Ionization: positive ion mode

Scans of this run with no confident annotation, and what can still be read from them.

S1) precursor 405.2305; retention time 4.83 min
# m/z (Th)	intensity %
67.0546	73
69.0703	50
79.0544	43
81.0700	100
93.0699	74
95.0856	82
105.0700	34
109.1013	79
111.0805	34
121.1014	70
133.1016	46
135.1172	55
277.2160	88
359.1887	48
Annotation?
Losses from the precursor: C2H6O to 359.1887. Small ions: 135.1172 C10H15+, 133.1016 C10H13+, 121.1014 C9H13+, 111.0805 C7H11O+, 109.1013 C8H13+, 105.0700 C8H9+, 95.0856 C7H11+, 93.0699 C7H9+, 81.0700 C6H9+, 79.0544 C6H7+, 69.0703 C5H9+, 67.0546 C5H7+. Tentative formulas, best first: C23H34ClN2O2+ (96% of fragment height).

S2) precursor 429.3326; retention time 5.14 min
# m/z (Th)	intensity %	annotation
81.0701	25	C6H9+
84.0445	27	C4H6NO+
90.0550	99	C3H8NO2+
90.9766	25
101.0711	39	C4H9N2O+
102.0550	29	C4H8NO2+
119.0857	30	C9H11+
130.0502	88	C5H8NO3+
147.0767	42	C5H11N2O3+
148.0607	99	C5H10NO4+
294.2793	100	C19H36NO+
295.2826	25
322.2741	80	C20H36NO2+
361.2325	60
What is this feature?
Best ion formula, uncertain: C23H45N2O5+.

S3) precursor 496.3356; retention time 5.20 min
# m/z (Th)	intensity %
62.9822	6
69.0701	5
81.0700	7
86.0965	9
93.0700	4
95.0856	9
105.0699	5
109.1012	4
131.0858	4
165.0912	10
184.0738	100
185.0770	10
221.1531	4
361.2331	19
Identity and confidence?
Small ions: 165.0912 C10H13O2+, 95.0856 C7H11+, 86.0965 C5H12N+, 81.0700 C6H9+.

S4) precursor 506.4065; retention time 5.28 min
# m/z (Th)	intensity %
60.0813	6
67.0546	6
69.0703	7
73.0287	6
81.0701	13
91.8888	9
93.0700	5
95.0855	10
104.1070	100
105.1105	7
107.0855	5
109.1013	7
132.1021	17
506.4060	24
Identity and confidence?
Small ions: 132.1021 C6H14NO2+, 109.1013 C8H13+, 107.0855 C8H11+, 104.1070 C5H14NO+, 95.0855 C7H11+, 93.0700 C7H9+, 81.0701 C6H9+, 73.0287 C3H5O2+, 69.0703 C5H9+, 67.0546 C5H7+, 60.0813 C3H10N+. Commonly read as 104.1070 (choline), though other structures fit. Tentative formulas, best first: C28H60NO2S2+ (83% of fragment height); C27H56NO7+ (83% of fragment height).

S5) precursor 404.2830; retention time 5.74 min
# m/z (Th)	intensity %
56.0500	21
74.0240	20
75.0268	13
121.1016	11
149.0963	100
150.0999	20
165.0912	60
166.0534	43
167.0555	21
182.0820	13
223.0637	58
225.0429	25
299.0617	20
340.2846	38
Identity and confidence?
Small ions: 165.0912 C10H13O2+, 149.0963 C10H13O+, 121.1016 C9H13+, 74.0240 C2H4NO2+, 56.0500 C3H6N+.

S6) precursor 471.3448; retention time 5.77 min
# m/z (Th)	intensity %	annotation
67.0547	8	C5H7+
69.0704	7	C5H9+
81.0702	10	C6H9+
85.1014	7	C6H13+
91.8886	12
95.0857	9	C7H11+
107.0858	7	C8H11+
109.1014	7	C8H13+
123.0419	7	C5H8NaO2+
133.1014	7	C10H13+
161.1331	7	C12H17+
251.2007	6	C16H27O2+
453.3330	6
471.3441	100	C28H48NaO4+ (precursor)
Best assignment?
Best ion formula, uncertain: C28H48NaO4+. Another ion of the same compound would help confirm this.

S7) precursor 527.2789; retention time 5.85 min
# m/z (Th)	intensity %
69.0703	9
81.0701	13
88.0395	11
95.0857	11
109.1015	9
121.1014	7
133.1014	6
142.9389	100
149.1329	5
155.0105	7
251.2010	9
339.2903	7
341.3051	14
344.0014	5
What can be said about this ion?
Small ions: 149.1329 C11H17+, 133.1014 C10H13+, 121.1014 C9H13+, 109.1015 C8H13+, 95.0857 C7H11+, 88.0395 C3H6NO2+, 81.0701 C6H9+, 69.0703 C5H9+.

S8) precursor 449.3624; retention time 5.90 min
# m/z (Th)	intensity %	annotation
69.0703	5	C5H9+
81.0701	10	C6H9+
83.0857	5	C6H11+
95.0857	7	C7H11+
109.1014	8	C8H13+
151.0756	100	C9H11O2+
152.0792	9
155.0106	13
165.0913	9	C10H13O2+
177.0912	7	C11H13O2+
183.0423	5
191.1071	44	C12H15O2+
192.1104	7
205.1228	17	C13H17O2+
What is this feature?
Best ion formula, uncertain: C28H49O4+.

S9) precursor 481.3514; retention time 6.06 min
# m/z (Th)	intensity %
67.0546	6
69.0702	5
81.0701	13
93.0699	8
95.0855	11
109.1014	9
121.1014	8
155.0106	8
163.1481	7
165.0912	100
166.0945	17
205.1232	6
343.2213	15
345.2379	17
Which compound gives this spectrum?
Small ions: 165.0912 C10H13O2+, 163.1481 C12H19+, 121.1014 C9H13+, 109.1014 C8H13+, 95.0855 C7H11+, 93.0699 C7H9+, 81.0701 C6H9+, 69.0702 C5H9+, 67.0546 C5H7+. Tentative formulas, best first: C28H49O6+ (73% of fragment height).

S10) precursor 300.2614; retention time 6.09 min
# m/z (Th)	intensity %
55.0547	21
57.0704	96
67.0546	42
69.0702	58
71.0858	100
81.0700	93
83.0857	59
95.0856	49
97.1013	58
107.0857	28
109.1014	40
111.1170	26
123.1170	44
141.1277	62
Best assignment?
Ion C18H35O3+, likely [M+H]+ of C18H34O3; structure open. Class: Fatty Acyls. What was isolated is the M+1 isotope of that ion.

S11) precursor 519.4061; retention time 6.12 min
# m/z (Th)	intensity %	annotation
55.0183	17	C3H3O+
57.0341	10	C3H5O+
59.0496	100	C3H7O+
67.0547	14	C5H7+
69.0702	63	C5H9+
81.0701	25	C6H9+
93.0700	18	C7H9+
95.0855	21	C7H11+
107.0858	12	C8H11+
109.1016	13	C8H13+
117.0911	26	C6H13O2+
121.1014	20	C9H13+
139.1120	26	C9H15O+
345.2797	14	C23H37O2+
What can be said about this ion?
Best ion formula, uncertain: C32H55O5+.

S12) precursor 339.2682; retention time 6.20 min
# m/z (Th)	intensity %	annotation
71.0859	12	C5H11+
81.0700	22	C6H9+
83.0857	12	C6H11+
95.0856	16	C7H11+
97.1012	16	C7H13+
101.0711	12
107.0857	18	C8H11+
109.1013	16	C8H13+
135.1172	14	C10H15+
203.0344	30
293.2112	26
321.2580	72	C24H33+
322.2602	27
339.2684	100	C24H35O+ (precursor)
What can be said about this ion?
Best ion formula, uncertain: C24H35O+. This spectrum alone may not be enough to confirm it.

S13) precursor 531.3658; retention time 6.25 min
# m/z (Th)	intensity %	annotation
57.0704	6	C4H9+
81.0701	4
85.0649	8	C5H9O+
109.0649	4	C7H9O+
111.0805	4	C7H11O+
127.0757	5	C7H11O2+
133.1015	100	C10H13+
134.1048	18
149.0964	17	C10H13O+
150.0996	5
153.0914	6	C9H13O2+
171.1015	15	C9H15O3+
189.1125	11	C9H17O4+
531.3664	11	C30H52NaO6+ (precursor)
Identity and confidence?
Best ion formula, uncertain: C30H52NaO6+. Another ion of the same compound would help confirm this.

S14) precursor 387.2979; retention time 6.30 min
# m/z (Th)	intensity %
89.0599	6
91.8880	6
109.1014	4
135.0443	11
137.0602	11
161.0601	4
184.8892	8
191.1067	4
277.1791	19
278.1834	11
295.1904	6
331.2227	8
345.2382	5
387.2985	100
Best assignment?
Small ions: 137.0602 C8H9O2+, 109.1014 C8H13+, 89.0599 C4H9O2+. Commonly read as 89.0599 (polyethylene glycol unit), though other structures fit.

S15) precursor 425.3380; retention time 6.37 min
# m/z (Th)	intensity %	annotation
57.0704	18	C4H9+
69.0703	16	C5H9+
74.0967	27	C4H12N+
81.0700	20	C6H9+
83.0857	14	C6H11+
89.0598	24
95.0855	17	C7H11+
109.1015	15	C8H13+
133.0864	15
149.0964	20	C10H13O+
165.0912	100	C10H13O2+
183.0420	17
189.1280	24	C13H17O+
203.1075	25	C13H15O2+
What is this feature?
Best ion formula, uncertain: C24H45N2O4+. Another ion of the same compound would help confirm this.
